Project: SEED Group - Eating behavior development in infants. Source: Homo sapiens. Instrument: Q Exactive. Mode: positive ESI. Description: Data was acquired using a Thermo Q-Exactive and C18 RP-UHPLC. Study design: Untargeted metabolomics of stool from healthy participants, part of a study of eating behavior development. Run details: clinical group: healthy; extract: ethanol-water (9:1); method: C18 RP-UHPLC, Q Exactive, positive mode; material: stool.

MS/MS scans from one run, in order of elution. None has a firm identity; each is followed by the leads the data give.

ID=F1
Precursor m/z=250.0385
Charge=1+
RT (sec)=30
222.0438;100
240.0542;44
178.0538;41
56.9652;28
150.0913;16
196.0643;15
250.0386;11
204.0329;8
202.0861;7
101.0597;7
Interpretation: Probably not a sample metabolite as such: calcium adduct ion, CaC10H12NO4+. (p = 0.94)

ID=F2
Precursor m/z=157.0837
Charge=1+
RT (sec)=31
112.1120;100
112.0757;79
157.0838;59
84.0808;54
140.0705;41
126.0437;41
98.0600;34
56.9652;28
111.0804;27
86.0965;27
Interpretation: Small ions: 84.0808 C5H10N+. Possible markers: 84.0808 (lysine or pipecolate immonium). No confident formula. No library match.

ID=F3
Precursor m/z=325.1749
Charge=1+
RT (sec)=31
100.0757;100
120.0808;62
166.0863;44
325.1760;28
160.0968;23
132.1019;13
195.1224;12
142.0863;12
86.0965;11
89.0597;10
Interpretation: Ion C16H25N2O5+, likely [M+H]+ of C16H24N2O5; structure open. A better scan would help confirm this. (p = 0.72)

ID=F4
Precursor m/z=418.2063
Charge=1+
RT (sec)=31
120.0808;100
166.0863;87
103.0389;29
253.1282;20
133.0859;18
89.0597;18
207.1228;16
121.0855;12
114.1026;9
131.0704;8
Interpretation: Small ions: 131.0704 C6H11O3+, 120.0808 C8H10N+, 103.0389 C4H7O3+, 89.0597 C4H9O2+. Possible markers: 120.0808 (phenylalanine immonium), 89.0597 (polyethylene glycol unit). No confident formula. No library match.

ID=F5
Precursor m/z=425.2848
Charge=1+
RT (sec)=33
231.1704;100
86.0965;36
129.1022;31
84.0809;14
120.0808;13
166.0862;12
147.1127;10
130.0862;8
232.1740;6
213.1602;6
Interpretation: Small ions: 147.1127 C6H15N2O2+, 120.0808 C8H10N+, 86.0965 C5H12N+, 84.0809 C5H10N+. Possible markers: 86.0965 (leucine or isoleucine immonium). Candidate ion formulas, none certain: C19H41N2O8+ 0.12. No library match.

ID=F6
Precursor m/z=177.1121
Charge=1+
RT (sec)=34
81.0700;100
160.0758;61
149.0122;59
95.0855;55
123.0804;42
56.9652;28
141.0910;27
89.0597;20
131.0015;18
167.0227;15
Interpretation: Precursor loses 2 H2O to 141.0910, 3 H2O to 123.0804. Ion C8H17O4+, likely [M+H]+ of C8H16O4; structure open. (p = 0.80).
Structure candidates for C8H16O4 [M+H]+, most likely first: 5,7-dihydroxy-6-methylheptanoic acid, CC(CO)C(O)CCCC(=O)O: 6% | 2,3-Dihydropyrenophorolic acid, CC(O)CCC(O)CCC(=O)O: 4% | none of these: 90%

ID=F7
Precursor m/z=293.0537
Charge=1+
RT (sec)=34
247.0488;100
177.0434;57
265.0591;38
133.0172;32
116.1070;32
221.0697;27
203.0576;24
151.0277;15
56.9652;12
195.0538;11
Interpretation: Probably not a sample metabolite as such: calcium adduct ion, CaC9H17O8+. (p = 0.74)

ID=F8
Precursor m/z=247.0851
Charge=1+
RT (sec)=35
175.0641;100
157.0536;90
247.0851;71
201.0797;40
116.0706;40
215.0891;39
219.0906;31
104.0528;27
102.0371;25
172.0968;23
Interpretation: Probably not a sample metabolite as such: calcium adduct ion, CaC9H19O5+. (p = 0.54)

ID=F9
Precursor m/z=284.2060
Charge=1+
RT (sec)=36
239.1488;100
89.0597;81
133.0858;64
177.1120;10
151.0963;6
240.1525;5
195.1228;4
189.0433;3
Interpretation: Precursor loses C2H7N to 239.1488. Tentatively 3,6,9,12,15-Pentaoxaheptadecan-1-ol, CCOCCOCCOCCOCCOCCO (C12H26O6, [M+NH4]+). (p = 0.55).
Structure candidates for C12H26O6 [M+NH4]+, most likely first: 3,6,9,12,15-Pentaoxaheptadecan-1-ol, CCOCCOCCOCCOCCOCCO: 55% | none of these: 45%

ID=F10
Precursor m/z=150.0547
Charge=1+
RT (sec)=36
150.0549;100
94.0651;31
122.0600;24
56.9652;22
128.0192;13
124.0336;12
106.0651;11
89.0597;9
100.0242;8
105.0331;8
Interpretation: Precursor loses CO to 122.0600, CO2 to 106.0651, CH3NO to 105.0331. The ion is C8H8NO2+.

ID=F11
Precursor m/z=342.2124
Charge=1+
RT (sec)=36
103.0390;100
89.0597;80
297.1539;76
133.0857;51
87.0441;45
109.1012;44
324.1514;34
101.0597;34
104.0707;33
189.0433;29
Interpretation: Precursor loses C2H7N to 297.1539. Best ion formula, uncertain: C14H32NO8+. A better scan would help confirm this. (p = 0.74)

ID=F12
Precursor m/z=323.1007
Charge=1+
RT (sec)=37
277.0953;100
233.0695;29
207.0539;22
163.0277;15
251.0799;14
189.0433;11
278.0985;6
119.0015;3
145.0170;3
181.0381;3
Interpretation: Likely metal adduct ion. (p = 0.51)

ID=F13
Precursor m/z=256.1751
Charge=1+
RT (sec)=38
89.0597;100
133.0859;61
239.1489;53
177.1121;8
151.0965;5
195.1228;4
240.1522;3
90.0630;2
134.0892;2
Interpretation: Precursor loses NH3 to 239.1489. Likely pentaethylene glycol, OCCOCCOCCOCCOCCO or a close isomer (C10H22O6, [M+NH4]+). Class: Organooxygen compounds. (p = 0.75).
Structure candidates for C10H22O6 [M+NH4]+, most likely first: pentaethylene glycol, OCCOCCOCCOCCOCCO: 46% | none of these: 54%

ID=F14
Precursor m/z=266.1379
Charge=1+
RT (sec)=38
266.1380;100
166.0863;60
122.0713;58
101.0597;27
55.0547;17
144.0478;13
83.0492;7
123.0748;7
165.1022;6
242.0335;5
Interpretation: Best ion formula, uncertain: C14H20NO4+. (p = 0.60)

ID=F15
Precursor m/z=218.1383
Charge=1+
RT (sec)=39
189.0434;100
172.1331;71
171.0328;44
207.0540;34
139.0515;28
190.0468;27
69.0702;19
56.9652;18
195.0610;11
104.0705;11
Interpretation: Precursor loses CH2O2 to 172.1331. The ion is C10H20NO4+. Some main peaks are unassigned, so the spectrum may be mixed.
